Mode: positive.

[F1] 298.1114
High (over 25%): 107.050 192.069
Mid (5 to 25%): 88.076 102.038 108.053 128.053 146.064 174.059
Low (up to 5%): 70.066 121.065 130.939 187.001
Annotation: Best ion formula, uncertain: C14H20NO4S+. (p = 0.55). Retention time: 6.1 min.
Peak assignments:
  70.066 = C4H8N+
  88.076 = C4H10NO+
  102.038 = C4H8NS+
  107.050 = C7H7O+
  121.065 = C8H9O+
  128.053 = C6H10NS+
  146.064 = C6H12NOS+
  174.059 = C7H12NO2S+
  192.069 = C7H14NO3S+

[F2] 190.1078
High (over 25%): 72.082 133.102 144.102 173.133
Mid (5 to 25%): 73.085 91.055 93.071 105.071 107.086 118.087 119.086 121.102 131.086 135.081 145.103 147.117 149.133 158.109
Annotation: The ion is C8H16NO4+. Retention time: 6.1 min.

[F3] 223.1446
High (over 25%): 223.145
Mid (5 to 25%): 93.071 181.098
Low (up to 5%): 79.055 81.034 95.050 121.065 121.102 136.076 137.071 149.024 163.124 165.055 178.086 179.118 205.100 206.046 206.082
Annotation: Best ion formula, uncertain: C12H19N2O2+. (p = 0.86). Retention time: 6.1 min.
Peak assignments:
  79.055 = C6H7+
  81.034 = C5H5O+
  93.071 = C7H9+
  95.050 = C6H7O+
  121.065 = C8H9O+
  121.102 = C9H13+
  136.076 = C8H10NO+
  137.071 = C7H9N2O+
  163.124 = C10H15N2+
  179.118 = C10H15N2O+
  181.098 = C9H13N2O2+
  223.145 = C12H19N2O2+ (precursor)

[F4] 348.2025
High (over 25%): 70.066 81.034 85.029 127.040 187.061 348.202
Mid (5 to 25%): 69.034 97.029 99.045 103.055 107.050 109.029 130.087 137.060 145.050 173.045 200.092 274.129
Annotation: Best ion formula, uncertain: C16H30NO7+. (p = 0.77). Retention time: 6.1 min.
Peak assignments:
  69.034 = C4H5O+
  70.066 = C4H8N+
  81.034 = C5H5O+
  85.029 = C4H5O2+
  97.029 = C5H5O2+
  99.045 = C5H7O2+
  103.055 = C8H7+
  107.050 = C7H7O+
  109.029 = C6H5O2+
  127.040 = C6H7O3+
  130.087 = C6H12NO2+
  137.060 = C8H9O2+
  145.050 = C6H9O4+
  173.045 = C7H9O5+
  187.061 = C8H11O5+
  200.092 = C9H14NO4+
  274.129 = C12H20NO6+
  348.202 = C16H30NO7+ (precursor)

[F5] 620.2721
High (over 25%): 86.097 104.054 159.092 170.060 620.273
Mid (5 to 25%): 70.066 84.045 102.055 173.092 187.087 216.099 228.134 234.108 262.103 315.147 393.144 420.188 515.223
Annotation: Fragments with one fitting formula: 159.092 C10H11N2+, 102.055 C4H8NO2+, 86.097 C5H12N+, 84.045 C4H6NO+, 70.066 C4H8N+. Often a marker: 159.092 (tryptophan immonium), 86.097 (leucine or isoleucine immonium), 84.045 (glutamate or glutamine fragment); isomers are possible. Retention time: 6.1 min.

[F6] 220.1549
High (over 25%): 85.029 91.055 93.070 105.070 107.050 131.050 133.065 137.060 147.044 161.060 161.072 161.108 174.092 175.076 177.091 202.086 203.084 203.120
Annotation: Best ion formula, uncertain: C10H22NO4+. Another ion of the same compound would help confirm this. Much of the strong signal is not assigned to this ion. Retention time: 6.1 min.

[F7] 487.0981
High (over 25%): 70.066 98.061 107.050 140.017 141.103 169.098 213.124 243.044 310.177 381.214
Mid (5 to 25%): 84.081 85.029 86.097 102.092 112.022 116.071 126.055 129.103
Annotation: Fragments with one fitting formula: 141.103 C7H13N2O+, 129.103 C6H13N2O+, 126.055 C6H8NO2+, 116.071 C5H10NO2+, 107.050 C7H7O+, 102.092 C5H12NO+, 98.061 C5H8NO+, 86.097 C5H12N+, 85.029 C4H5O2+, 84.081 C5H10N+, 70.066 C4H8N+. Often a marker: 86.097 (leucine or isoleucine immonium), 70.066 (proline immonium); isomers are possible. Retention time: 6.1 min.

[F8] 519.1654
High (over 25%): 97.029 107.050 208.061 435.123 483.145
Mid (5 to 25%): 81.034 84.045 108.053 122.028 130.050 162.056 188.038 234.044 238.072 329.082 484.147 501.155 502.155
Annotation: Best ion formula, uncertain: C21H31N2O11S+. (p = 0.59). Retention time: 6.1 min.
Peak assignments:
  81.034 = C5H5O+
  84.045 = C4H6NO+
  97.029 = C5H5O2+
  107.050 = C7H7O+
  122.028 = C3H8NO2S+
  130.050 = C5H8NO3+
  162.056 = C9H8NO2+
  188.038 = C7H10NO3S+
  208.061 = C10H10NO4+
  234.044 = C8H12NO5S+
  238.072 = C11H12NO5+
  329.082 = C13H17N2O6S+
  435.123 = C20H23N2O7S+
  483.145 = C21H27N2O9S+
  501.155 = C21H29N2O10S+

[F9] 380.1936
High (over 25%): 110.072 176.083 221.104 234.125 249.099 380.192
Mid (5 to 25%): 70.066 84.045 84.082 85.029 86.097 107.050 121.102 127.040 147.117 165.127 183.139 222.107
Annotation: Fragments with one fitting formula: 127.040 C6H7O3+, 121.102 C9H13+, 110.072 C5H8N3+, 107.050 C7H7O+, 86.097 C5H12N+, 85.029 C4H5O2+, 84.082 C5H10N+, 84.045 C4H6NO+, 70.066 C4H8N+. Often a marker: 110.072 (histidine immonium), 70.066 (proline immonium); isomers are possible. Retention time: 6.1 min.

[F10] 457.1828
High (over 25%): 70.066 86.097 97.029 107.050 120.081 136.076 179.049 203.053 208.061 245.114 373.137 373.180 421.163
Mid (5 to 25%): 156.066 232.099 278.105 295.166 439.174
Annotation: Precursor loses H2O to 439.174, 2 H2O to 421.163. Fragments with one fitting formula: 156.066 C7H10NO3+, 136.076 C8H10NO+, 120.081 C8H10N+, 107.050 C7H7O+, 97.029 C5H5O2+, 86.097 C5H12N+. Often a marker: 136.076 (tyrosine immonium), 120.081 (phenylalanine immonium), 86.097 (leucine or isoleucine immonium); isomers are possible. Retention time: 6.1 min.

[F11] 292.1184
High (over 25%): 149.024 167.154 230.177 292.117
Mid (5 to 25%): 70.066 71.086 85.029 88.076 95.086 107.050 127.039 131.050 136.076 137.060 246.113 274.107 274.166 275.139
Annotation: Precursor loses CH2O2 to 246.113. Fragments with one fitting formula: 149.024 C8H5O3+, 136.076 C8H10NO+, 131.050 C9H7O+, 127.039 C6H7O3+, 107.050 C7H7O+, 95.086 C7H11+, 88.076 C4H10NO+, 85.029 C4H5O2+, 71.086 C5H11+, 70.066 C4H8N+. Often a marker: 149.024 (phthalate), 136.076 (tyrosine immonium), 70.066 (proline immonium); isomers are possible. Retention time: 6.1 min.

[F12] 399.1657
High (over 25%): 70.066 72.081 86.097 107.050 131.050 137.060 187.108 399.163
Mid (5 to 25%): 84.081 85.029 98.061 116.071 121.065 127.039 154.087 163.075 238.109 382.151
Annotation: Fragments with one fitting formula: 154.087 C8H12NO2+, 131.050 C9H7O+, 127.039 C6H7O3+, 121.065 C8H9O+, 116.071 C5H10NO2+, 107.050 C7H7O+, 98.061 C5H8NO+, 86.097 C5H12N+, 85.029 C4H5O2+, 84.081 C5H10N+, 72.081 C4H10N+. Often a marker: 86.097 (leucine or isoleucine immonium); isomers are possible. Retention time: 6.1 min.

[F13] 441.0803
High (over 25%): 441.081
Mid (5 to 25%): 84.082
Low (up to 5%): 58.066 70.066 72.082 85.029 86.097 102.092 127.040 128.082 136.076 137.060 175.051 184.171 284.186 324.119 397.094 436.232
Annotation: Fragments with one fitting formula: 136.076 C8H10NO+, 128.082 C5H10N3O+, 102.092 C5H12NO+, 86.097 C5H12N+, 85.029 C4H5O2+, 84.082 C5H10N+, 72.082 C4H10N+, 58.066 C3H8N+. Often a marker: 84.082 (lysine or pipecolate immonium); isomers are possible. Retention time: 6.1 min.

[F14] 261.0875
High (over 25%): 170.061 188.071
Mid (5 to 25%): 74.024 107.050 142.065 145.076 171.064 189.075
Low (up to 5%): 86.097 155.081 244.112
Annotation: Tentatively O=C(O)C1Cc2c([nH]c3ccccc23)C(C(=O)O)N1 (C13H12N2O4, [M+H]+). (p = 0.51). Retention time: 6.1 min.
Peak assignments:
  74.024 = C2H4NO2+
  107.050 = C7H7O+
  142.065 = C10H8N+
  145.076 = C9H9N2+
  170.061 = C11H8NO+
  188.071 = C11H10NO2+
Possible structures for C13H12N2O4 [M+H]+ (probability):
  51% O=C(O)C1Cc2c([nH]c3ccccc23)C(C(=O)O)N1
  49% not listed

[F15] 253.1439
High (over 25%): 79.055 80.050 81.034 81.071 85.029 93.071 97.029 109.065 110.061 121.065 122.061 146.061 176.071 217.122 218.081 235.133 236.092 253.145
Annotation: The ion is C14H21O4+. (p = 0.99). Retention time: 6.1 min.
Peak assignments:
  79.055 = C6H7+
  81.034 = C5H5O+
  81.071 = C6H9+
  85.029 = C4H5O2+
  93.071 = C7H9+
  97.029 = C5H5O2+
  109.065 = C7H9O+
  121.065 = C8H9O+
  217.122 = C14H17O2+
  253.145 = C14H21O4+ (precursor)

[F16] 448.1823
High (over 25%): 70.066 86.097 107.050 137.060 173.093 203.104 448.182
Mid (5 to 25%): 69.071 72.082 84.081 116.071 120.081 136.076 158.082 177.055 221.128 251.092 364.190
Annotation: Best ion formula, uncertain: C19H30NO11+. Another ion of the same compound would help confirm this. (p = 0.90). Retention time: 6.1 min.
Peak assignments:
  69.071 = C5H9+
  70.066 = C4H8N+
  72.082 = C4H10N+
  84.081 = C5H10N+
  86.097 = C5H12N+
  107.050 = C7H7O+
  116.071 = C5H10NO2+
  120.081 = C8H10N+
  136.076 = C8H10NO+
  137.060 = C8H9O2+
  158.082 = C7H12NO3+
  177.055 = C10H9O3+
  251.092 = C13H15O5+
  448.182 = C19H30NO11+ (precursor)

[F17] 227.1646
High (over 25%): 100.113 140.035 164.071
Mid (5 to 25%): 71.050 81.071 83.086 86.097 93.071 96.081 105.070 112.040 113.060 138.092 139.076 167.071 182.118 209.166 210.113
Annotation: Ion C13H23O3+, likely [M+H]+ of C13H22O3; structure open. Much of the strong signal is not assigned to this ion. Retention time: 6.1 min.

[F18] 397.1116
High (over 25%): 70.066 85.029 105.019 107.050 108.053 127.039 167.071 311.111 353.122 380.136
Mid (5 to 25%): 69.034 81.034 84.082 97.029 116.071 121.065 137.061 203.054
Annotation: Precursor loses C3H2O3 to 311.111. Fragments with one fitting formula: 137.061 C8H9O2+, 127.039 C6H7O3+, 121.065 C8H9O+, 116.071 C5H10NO2+, 107.050 C7H7O+, 105.019 C3H5O4+, 97.029 C5H5O2+, 85.029 C4H5O2+, 84.082 C5H10N+, 81.034 C5H5O+, 70.066 C4H8N+. Often a marker: 70.066 (proline immonium); isomers are possible. Retention time: 6.1 min.

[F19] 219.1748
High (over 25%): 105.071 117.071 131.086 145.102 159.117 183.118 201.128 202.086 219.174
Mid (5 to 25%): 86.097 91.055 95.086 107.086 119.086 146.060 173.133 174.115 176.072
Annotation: Precursor loses C2H6O to 173.133. Fragments with one fitting formula: 173.133 C13H17+, 159.117 C12H15+, 145.102 C11H13+, 131.086 C10H11+, 119.086 C9H11+, 117.071 C9H9+, 107.086 C8H11+, 105.071 C8H9+, 95.086 C7H11+, 91.055 C7H7+. Often a marker: 91.055 (benzyl or tropylium); isomers are possible. Retention time: 6.1 min.

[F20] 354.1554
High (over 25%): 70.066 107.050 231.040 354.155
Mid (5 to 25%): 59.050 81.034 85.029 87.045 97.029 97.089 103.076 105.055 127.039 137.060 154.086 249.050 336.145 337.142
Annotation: Best ion formula, uncertain: C17H24NO7+. (p = 0.61). Retention time: 6.1 min.
Peak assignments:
  59.050 = C3H7O+
  70.066 = C4H8N+
  81.034 = C5H5O+
  85.029 = C4H5O2+
  87.045 = C4H7O2+
  97.029 = C5H5O2+
  103.076 = C5H11O2+
  105.055 = C4H9O3+
  107.050 = C7H7O+
  127.039 = C6H7O3+
  137.060 = C8H9O2+
  154.086 = C8H12NO2+
  354.155 = C17H24NO7+ (precursor)

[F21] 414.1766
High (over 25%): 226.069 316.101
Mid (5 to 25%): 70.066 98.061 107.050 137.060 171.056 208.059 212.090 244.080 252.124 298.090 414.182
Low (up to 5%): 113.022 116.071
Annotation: Best ion formula, uncertain: C19H28NO9+. This scan alone may not settle the call. Retention time: 6.1 min.

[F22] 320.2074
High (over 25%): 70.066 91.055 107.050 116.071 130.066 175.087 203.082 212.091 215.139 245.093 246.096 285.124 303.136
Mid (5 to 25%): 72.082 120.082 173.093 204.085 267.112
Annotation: Fragments with one fitting formula: 120.082 C8H10N+, 116.071 C5H10NO2+, 107.050 C7H7O+, 91.055 C7H7+, 72.082 C4H10N+, 70.066 C4H8N+. Often a marker: 120.082 (phenylalanine immonium), 91.055 (benzyl or tropylium), 70.066 (proline immonium); isomers are possible. Retention time: 6.1 min.

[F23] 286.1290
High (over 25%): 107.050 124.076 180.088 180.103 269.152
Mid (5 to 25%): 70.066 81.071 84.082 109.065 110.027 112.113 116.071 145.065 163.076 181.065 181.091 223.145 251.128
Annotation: Ion C13H20NO6+, likely [M+H]+ of C13H19NO6; structure open. (p = 0.78). Retention time: 6.1 min.
Peak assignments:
  70.066 = C4H8N+
  81.071 = C6H9+
  84.082 = C5H10N+
  107.050 = C7H7O+
  109.065 = C7H9O+
  112.113 = C7H14N+
  116.071 = C5H10NO2+
  124.076 = C7H10NO+
  145.065 = C10H9O+
  163.076 = C10H11O2+
  180.088 = C6H14NO5+
  180.103 = C10H14NO2+

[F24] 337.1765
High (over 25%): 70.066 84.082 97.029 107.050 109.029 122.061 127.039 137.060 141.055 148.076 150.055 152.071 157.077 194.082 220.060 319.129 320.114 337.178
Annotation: Fragments with one fitting formula: 157.077 C10H9N2+, 152.071 C8H10NO2+, 150.055 C8H8NO2+, 141.055 C7H9O3+, 127.039 C6H7O3+, 122.061 C7H8NO+, 109.029 C6H5O2+, 107.050 C7H7O+, 97.029 C5H5O2+, 84.082 C5H10N+, 70.066 C4H8N+. Often a marker: 84.082 (lysine or pipecolate immonium), 70.066 (proline immonium); isomers are possible. Formula candidates: C17H25N2O5+, score 0.35. Retention time: 6.2 min.

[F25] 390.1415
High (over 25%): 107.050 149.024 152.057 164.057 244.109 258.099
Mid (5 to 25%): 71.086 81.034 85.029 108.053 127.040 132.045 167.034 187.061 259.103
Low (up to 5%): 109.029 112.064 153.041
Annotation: Tentatively O=c1[nH]c(NCc2ccc(O)cc2)nc2c1ncn2C1OC(CO)C(O)C1O or a related isomer (C17H19N5O6, [M+H]+). Class: Purine nucleosides. (p = 0.52). Retention time: 6.2 min.
Peak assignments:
  71.086 = C5H11+
  81.034 = C5H5O+
  85.029 = C4H5O2+
  107.050 = C7H7O+
  109.029 = C6H5O2+
  127.040 = C6H7O3+
  132.045 = C8H6NO+
  149.024 = C8H5O3+
  152.057 = C5H6N5O+
  167.034 = C8H7O4+
  187.061 = C8H11O5+
  244.109 = C13H14N3O2+
  258.099 = C12H12N5O2+
Possible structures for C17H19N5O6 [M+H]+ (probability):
  36% O=c1[nH]c(NCc2ccc(O)cc2)nc2c1ncn2C1OC(CO)C(O)C1O
  64% not listed

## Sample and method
Source: Cyrtopodium glutiniferum
Mass spectrometer: Q Exactive Plus
Preparation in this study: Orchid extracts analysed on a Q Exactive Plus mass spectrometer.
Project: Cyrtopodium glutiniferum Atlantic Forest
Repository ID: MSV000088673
